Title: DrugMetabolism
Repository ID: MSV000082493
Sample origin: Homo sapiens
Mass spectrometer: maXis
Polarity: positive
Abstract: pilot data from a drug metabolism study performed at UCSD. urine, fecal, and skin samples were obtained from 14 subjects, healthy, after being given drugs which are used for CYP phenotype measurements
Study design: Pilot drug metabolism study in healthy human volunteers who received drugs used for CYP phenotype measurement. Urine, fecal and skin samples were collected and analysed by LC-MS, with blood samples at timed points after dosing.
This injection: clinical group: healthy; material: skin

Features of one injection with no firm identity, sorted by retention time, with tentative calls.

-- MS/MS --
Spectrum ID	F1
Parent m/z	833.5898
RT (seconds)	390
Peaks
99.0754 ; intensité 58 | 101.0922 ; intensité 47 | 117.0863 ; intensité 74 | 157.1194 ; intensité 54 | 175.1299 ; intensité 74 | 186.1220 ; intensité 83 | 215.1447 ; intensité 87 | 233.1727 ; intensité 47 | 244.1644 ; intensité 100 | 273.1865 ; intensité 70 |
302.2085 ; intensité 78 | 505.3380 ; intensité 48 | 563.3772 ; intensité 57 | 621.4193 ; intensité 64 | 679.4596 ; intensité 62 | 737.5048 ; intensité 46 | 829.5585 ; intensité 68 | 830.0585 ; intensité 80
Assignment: Best ion formula, uncertain: C48H83NO8P+. What was isolated is the M+1 isotope of that ion.

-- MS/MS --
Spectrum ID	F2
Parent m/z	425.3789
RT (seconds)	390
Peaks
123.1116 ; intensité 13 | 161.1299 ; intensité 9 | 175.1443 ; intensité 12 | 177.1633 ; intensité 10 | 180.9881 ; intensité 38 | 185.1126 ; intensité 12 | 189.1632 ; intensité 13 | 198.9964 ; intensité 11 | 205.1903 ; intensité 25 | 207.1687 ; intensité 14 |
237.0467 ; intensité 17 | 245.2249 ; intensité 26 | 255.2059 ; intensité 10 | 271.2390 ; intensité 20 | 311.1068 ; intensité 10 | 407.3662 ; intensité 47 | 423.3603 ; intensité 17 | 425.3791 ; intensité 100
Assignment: Best ion formula, uncertain: C30H49O+.

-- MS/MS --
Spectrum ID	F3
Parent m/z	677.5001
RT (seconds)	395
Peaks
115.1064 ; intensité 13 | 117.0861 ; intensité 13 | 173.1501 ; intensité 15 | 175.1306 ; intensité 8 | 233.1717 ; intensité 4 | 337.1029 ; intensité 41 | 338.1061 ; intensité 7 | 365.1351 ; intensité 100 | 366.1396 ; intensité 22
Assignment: Best ion formula, uncertain: C37H70N2NaO7+. This scan alone may not settle the call.

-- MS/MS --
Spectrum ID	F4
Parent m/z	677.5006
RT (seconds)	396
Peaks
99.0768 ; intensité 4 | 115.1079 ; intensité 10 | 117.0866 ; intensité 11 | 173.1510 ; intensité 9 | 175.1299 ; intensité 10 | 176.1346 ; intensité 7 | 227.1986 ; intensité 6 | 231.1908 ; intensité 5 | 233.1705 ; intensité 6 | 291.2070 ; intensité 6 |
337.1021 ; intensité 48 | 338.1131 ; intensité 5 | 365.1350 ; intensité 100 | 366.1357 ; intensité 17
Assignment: Best ion formula, uncertain: C37H70N2NaO7+. This scan alone may not settle the call.

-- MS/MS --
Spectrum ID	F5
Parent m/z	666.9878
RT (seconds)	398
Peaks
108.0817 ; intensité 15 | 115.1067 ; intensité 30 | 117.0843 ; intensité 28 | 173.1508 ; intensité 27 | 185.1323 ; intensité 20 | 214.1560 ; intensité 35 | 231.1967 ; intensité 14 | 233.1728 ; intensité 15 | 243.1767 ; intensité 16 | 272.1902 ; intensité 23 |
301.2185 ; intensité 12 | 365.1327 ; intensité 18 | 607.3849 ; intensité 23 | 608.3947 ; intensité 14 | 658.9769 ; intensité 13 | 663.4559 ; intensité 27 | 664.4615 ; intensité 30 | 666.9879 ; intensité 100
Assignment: Fragments with one fitting formula: 108.0817 C7H10N+.

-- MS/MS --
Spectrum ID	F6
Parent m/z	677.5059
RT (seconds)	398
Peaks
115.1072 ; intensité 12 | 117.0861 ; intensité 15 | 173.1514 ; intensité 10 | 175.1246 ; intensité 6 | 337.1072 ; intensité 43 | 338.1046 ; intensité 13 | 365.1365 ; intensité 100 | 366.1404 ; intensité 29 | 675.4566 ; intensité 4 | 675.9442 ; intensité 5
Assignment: Best ion formula, uncertain: C37H70N2NaO7+. This scan alone may not settle the call.

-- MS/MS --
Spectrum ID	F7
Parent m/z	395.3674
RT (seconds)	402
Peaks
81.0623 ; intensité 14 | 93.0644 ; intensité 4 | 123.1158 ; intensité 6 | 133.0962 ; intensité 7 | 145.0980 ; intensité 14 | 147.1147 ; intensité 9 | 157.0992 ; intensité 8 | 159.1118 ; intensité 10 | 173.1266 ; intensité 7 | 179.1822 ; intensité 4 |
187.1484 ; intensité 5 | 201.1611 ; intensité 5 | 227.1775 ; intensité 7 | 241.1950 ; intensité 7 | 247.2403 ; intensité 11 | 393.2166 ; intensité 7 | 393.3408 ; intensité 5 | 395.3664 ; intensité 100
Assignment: Best ion formula, uncertain: C29H47+. This scan alone may not settle the call.

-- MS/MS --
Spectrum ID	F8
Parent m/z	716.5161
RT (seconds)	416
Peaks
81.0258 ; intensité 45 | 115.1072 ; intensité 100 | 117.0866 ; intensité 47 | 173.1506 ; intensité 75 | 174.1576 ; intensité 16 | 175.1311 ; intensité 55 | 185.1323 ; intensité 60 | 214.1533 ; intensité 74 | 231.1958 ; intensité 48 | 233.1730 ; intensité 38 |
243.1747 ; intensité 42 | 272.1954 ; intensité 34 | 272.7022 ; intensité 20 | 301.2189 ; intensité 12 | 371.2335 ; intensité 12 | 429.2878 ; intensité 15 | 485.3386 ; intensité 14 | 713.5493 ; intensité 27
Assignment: Best ion formula, uncertain: C35H74NO13+. The call may need more than this one scan.

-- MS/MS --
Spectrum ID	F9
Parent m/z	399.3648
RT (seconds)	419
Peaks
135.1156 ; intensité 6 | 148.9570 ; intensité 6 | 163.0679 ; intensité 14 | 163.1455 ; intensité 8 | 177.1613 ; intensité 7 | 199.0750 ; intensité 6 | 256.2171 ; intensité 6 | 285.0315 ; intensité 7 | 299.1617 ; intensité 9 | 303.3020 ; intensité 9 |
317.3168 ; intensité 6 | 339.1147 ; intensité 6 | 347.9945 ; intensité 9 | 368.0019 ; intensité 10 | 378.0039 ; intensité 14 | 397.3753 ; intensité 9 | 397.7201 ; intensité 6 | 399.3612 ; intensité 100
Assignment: Best ion formula, uncertain: C28H47O+. This scan alone may not settle the call.

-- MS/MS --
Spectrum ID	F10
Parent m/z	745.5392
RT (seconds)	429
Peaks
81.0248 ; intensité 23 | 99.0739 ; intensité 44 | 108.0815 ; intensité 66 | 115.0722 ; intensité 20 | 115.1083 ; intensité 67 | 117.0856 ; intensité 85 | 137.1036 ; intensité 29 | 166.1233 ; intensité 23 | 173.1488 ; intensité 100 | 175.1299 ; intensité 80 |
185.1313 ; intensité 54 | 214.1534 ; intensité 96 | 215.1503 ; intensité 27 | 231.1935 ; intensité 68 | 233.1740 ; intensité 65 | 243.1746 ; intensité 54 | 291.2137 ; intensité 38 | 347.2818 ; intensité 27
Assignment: Fragments with one fitting formula: 166.1233 C10H16NO+, 108.0815 C7H10N+.

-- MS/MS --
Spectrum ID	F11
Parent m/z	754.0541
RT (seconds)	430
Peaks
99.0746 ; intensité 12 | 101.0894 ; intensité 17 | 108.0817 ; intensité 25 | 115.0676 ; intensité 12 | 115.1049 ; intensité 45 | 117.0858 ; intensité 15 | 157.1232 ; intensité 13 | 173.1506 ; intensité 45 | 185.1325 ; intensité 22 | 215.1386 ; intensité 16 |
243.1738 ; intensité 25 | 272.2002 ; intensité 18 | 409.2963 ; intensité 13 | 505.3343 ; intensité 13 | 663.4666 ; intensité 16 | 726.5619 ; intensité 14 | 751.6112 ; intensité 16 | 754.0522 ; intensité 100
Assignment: Fragments with one fitting formula: 157.1232 C9H17O2+, 108.0817 C7H10N+.

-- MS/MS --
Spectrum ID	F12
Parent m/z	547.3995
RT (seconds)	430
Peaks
113.1293 ; intensité 6 | 193.0097 ; intensité 20 | 305.1373 ; intensité 100 C17H21O5+ | 306.1388 ; intensité 21 | 307.1414 ; intensité 4 | 323.1446 ; intensité 18 C17H23O6+ | 324.1586 ; intensité 6 | 545.3710 ; intensité 5
Assignment: Tentatively Tris(2-ethylhexyl)trimellitate, CCCCC(CC)COC(=O)c1ccc(C(=O)OCC(CC)CCCC)c(C(=O)OCC(CC)CCCC)c1 or a related isomer (C33H54O6, [M+H]+). This scan alone may not settle the call.
Candidates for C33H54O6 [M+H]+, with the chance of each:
Tris(2-ethylhexyl)trimellitate, CCCCC(CC)COC(=O)c1ccc(C(=O)OCC(CC)CCCC)c(C(=O)OCC(CC)CCCC)c1, p=0.34
trioctyl benzene-1,2,4-tricarboxylate, CCCCCCCCOC(=O)c1ccc(C(=O)OCCCCCCCC)c(C(=O)OCCCCCCCC)c1, p=0.15
CCCCCC(C)COC(=O)c1ccc(C(=O)OCCC(C)CCCC)c(C(=O)OCCCCC(C)CC)c1, p=0.04
tris(2-methylheptyl) benzene-1,2,4-tricarboxylate, CCCCCC(C)COC(=O)c1ccc(C(=O)OCC(C)CCCCC)c(C(=O)OCC(C)CCCCC)c1, p=0.04
trioctan-2-yl benzene-1,2,4-tricarboxylate, CCCCCCC(C)OC(=O)c1ccc(C(=O)OC(C)CCCCCC)c(C(=O)OC(C)CCCCCC)c1, p=0.03
none of these, p=0.40

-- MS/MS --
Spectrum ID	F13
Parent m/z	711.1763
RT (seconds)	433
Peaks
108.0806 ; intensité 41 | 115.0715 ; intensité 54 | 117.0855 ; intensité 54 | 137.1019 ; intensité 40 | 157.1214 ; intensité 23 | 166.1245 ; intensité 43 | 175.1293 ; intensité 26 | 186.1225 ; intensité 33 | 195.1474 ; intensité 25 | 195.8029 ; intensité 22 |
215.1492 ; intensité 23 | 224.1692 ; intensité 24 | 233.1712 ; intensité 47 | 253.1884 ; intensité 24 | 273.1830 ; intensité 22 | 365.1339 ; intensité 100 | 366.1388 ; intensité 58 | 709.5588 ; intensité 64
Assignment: Fragments with one fitting formula: 108.0806 C7H10N+.

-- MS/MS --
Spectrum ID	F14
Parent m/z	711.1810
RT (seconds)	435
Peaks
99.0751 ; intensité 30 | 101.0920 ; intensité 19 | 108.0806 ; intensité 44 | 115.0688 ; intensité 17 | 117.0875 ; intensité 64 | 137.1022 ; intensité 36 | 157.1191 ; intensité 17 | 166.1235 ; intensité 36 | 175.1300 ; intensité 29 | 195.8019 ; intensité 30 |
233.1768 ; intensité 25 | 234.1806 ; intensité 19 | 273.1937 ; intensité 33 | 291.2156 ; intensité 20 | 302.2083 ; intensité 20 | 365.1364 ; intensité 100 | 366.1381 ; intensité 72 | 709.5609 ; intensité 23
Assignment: Fragments with one fitting formula: 166.1235 C10H16NO+, 108.0806 C7H10N+.

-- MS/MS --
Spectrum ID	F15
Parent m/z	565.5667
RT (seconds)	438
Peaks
264.2667 ; intensité 6 C18H34N+ | 281.2897 ; intensité 15 | 282.2791 ; intensité 54 C18H36NO+ | 283.2840 ; intensité 20 | 284.2798 ; intensité 8 | 299.3053 ; intensité 41 C18H39N2O+ | 300.3099 ; intensité 10 | 309.3232 ; intensité 28 C20H41N2+ | 310.3075 ; intensité 64 C20H40NO+ | 311.3129 ; intensité 26 |
316.9716 ; intensité 6 | 327.3386 ; intensité 47 C20H43N2O+ | 328.3250 ; intensité 5 | 373.9701 ; intensité 5 | 500.3561 ; intensité 5 | 539.8442 ; intensité 5 | 562.4387 ; intensité 6 | 565.5667 ; intensité 100 C36H73N2O2+ (precursor)
Assignment: Tentatively N-[2-(hexadecanoylamino)ethyl]octadecanamide, CCCCCCCCCCCCCCCCCC(=O)NCCNC(=O)CCCCCCCCCCCCCCC or a related isomer (C36H72N2O2, [M+H]+).
Candidates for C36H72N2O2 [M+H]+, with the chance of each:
N-[2-(hexadecanoylamino)ethyl]octadecanamide, CCCCCCCCCCCCCCCCCC(=O)NCCNC(=O)CCCCCCCCCCCCCCC, p=0.70
none of these, p=0.30

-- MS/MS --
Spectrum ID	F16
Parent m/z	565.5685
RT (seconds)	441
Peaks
81.0544 ; intensité 2 | 237.1013 ; intensité 2 | 281.2938 ; intensité 11 C18H37N2+ | 282.2776 ; intensité 49 C18H36NO+ | 283.2831 ; intensité 17 | 299.3041 ; intensité 13 C18H39N2O+ | 309.3252 ; intensité 13 C20H41N2+ | 310.3111 ; intensité 47 C20H40NO+ | 311.3114 ; intensité 9 | 327.3387 ; intensité 17 C20H43N2O+ |
328.3455 ; intensité 4 | 565.5662 ; intensité 100 C36H73N2O2+ (precursor)
Assignment: [M+H]+ of C36H72N2O2; probably N-[2-(hexadecanoylamino)ethyl]octadecanamide, CCCCCCCCCCCCCCCCCC(=O)NCCNC(=O)CCCCCCCCCCCCCCC or a near isomer.
Candidates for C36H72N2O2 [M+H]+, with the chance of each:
N-[2-(hexadecanoylamino)ethyl]octadecanamide, CCCCCCCCCCCCCCCCCC(=O)NCCNC(=O)CCCCCCCCCCCCCCC, p=0.72
none of these, p=0.28

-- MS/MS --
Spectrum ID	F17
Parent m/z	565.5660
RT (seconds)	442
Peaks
281.2947 ; intensité 8 C18H37N2+ | 282.2780 ; intensité 100 C18H36NO+ | 283.2820 ; intensité 25 | 299.3055 ; intensité 16 C18H39N2O+ | 309.3232 ; intensité 12 C20H41N2+ | 310.3091 ; intensité 82 C20H40NO+ | 311.3112 ; intensité 23 | 327.3400 ; intensité 10 | 565.5682 ; intensité 72 C36H73N2O2+ (precursor)
Assignment: [M+H]+ of C36H72N2O2; probably N-[2-(hexadecanoylamino)ethyl]octadecanamide, CCCCCCCCCCCCCCCCCC(=O)NCCNC(=O)CCCCCCCCCCCCCCC or a near isomer.
Candidates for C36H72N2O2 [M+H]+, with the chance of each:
N-[2-(hexadecanoylamino)ethyl]octadecanamide, CCCCCCCCCCCCCCCCCC(=O)NCCNC(=O)CCCCCCCCCCCCCCC, p=0.72
none of these, p=0.28

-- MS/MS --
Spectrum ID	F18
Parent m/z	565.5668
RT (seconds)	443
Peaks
281.2940 ; intensité 22 C18H37N2+ | 282.2798 ; intensité 84 C18H36NO+ | 283.2814 ; intensité 21 | 299.3051 ; intensité 20 C18H39N2O+ | 300.3057 ; intensité 6 | 309.3264 ; intensité 19 C20H41N2+ | 310.3096 ; intensité 80 C20H40NO+ | 311.3086 ; intensité 16 | 327.3377 ; intensité 11 C20H43N2O+ | 328.3390 ; intensité 5 |
565.5671 ; intensité 100 C36H73N2O2+ (precursor)
Assignment: [M+H]+ of C36H72N2O2; probably N-[2-(hexadecanoylamino)ethyl]octadecanamide, CCCCCCCCCCCCCCCCCC(=O)NCCNC(=O)CCCCCCCCCCCCCCC or a near isomer.
Candidates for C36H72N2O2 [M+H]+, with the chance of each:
N-[2-(hexadecanoylamino)ethyl]octadecanamide, CCCCCCCCCCCCCCCCCC(=O)NCCNC(=O)CCCCCCCCCCCCCCC, p=0.72
none of these, p=0.28

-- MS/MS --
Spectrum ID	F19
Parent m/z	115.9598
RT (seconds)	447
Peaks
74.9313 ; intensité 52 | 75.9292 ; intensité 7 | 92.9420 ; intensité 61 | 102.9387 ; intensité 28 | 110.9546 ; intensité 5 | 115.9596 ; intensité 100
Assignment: Reads as inorganic or metal-containing ion.

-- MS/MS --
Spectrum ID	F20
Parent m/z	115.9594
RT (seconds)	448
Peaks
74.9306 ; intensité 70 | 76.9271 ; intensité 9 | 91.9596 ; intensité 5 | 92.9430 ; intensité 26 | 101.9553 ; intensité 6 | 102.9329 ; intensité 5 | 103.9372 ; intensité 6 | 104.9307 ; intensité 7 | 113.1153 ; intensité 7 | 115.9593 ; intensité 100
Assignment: Reads as inorganic or metal-containing ion.

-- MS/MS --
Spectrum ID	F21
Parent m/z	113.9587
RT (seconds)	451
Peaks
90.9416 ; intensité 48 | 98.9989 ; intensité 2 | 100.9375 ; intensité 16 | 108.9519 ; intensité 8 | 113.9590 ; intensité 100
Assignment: Reads as inorganic or metal-containing ion. This scan alone may not settle the call.

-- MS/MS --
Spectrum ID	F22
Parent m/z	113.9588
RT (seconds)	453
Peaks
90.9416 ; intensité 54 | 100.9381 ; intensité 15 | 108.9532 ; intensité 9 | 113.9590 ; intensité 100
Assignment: Reads as inorganic or metal-containing ion. This scan alone may not settle the call.

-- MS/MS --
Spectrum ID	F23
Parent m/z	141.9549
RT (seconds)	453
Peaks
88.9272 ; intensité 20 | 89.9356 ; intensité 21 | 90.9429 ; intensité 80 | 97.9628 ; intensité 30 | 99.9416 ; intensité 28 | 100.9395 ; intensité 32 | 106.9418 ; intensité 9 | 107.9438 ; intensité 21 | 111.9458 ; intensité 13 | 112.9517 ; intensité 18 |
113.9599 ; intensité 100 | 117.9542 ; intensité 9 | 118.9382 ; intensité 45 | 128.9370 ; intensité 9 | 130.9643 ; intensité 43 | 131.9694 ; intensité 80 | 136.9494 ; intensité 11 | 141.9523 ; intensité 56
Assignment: Reads as inorganic or metal-containing ion.

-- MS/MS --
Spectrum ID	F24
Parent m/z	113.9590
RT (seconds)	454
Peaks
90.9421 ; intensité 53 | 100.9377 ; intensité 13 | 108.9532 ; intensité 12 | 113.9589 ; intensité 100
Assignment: Reads as inorganic or metal-containing ion. This scan alone may not settle the call.

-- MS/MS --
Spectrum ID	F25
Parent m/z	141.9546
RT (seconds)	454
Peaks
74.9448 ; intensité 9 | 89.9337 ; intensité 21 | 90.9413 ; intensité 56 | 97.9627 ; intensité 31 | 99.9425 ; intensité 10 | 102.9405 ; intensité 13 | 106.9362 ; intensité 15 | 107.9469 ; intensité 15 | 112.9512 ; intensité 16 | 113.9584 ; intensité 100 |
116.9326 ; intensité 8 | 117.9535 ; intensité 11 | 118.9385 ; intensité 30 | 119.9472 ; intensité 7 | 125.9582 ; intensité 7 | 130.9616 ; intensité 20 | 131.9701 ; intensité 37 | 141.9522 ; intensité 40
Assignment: Reads as inorganic or metal-containing ion.
